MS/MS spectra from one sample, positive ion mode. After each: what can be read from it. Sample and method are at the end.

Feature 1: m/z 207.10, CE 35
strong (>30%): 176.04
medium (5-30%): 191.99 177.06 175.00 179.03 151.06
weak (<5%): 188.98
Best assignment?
Tentative composition C12H15O3+. The call may need more than this one scan. Elutes at 85.8 min.

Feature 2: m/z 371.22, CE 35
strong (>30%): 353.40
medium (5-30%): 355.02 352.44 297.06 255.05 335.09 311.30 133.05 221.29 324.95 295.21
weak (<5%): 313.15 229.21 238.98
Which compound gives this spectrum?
Tentative composition C23H31O4+. The call may need more than this one scan. Elutes at 85.9 min.

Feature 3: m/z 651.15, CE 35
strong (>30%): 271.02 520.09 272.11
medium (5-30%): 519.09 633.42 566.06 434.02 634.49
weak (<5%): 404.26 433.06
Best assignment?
The ion is C29H31O17+. This scan alone may not settle the call. Elutes at 85.9 min.

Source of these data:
Listed for the study as a whole: Petroselinum crispum, blank sample
Instrument: LTQ-FT (Thermo Fisher Scientific)
Sample metadata: cultivar: Paramount; organism: Petroselinum crispum; tissue: shoot; treatment: greenhouse grown, 15N labeled
Dataset: LC-MS analysis of parsley
